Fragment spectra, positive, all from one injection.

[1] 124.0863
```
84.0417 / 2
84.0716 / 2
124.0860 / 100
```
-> The ion is C6H10N3+. A better scan would help confirm this. It comes off at 557 s.

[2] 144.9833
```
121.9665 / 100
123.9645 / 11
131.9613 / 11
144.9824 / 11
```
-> Ion formula probably C5H2N2NaS+. This spectrum alone may not be enough to confirm it. Much of the strong signal is not assigned to this ion. It comes off at 601 s.

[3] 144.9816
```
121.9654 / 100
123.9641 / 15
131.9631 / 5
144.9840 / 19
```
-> Reads as inorganic or metal-containing ion. (p = 0.80). It comes off at 583 s.

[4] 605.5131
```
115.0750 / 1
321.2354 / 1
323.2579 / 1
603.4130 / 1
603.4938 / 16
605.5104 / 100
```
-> Ion formula probably C36H70NaO5+. Another ion of the same compound would help confirm this. It comes off at 554 s.

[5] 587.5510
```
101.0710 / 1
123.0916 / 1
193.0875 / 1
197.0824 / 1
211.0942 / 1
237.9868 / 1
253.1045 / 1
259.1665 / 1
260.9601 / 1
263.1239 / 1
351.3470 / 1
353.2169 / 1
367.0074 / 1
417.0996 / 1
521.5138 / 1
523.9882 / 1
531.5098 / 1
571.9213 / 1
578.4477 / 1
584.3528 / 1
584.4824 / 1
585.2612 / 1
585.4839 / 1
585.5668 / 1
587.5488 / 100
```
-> Ion formula probably C36H72N2NaO2+. Another ion of the same compound would help confirm this. It comes off at 580 s.

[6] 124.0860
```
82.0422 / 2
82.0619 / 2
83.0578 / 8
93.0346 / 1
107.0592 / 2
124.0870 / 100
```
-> Losses from the precursor: NH3 to 107.0592. Ion formula probably C6H10N3+. It comes off at 592 s.

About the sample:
Source: Homo sapiens
Instrument: maXis
Material: feces
Clinical group: healthy
Extract: methanol-water (1:1)
Method: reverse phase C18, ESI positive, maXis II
Dataset: twin study
Keywords: fecal, NAFLD, twins
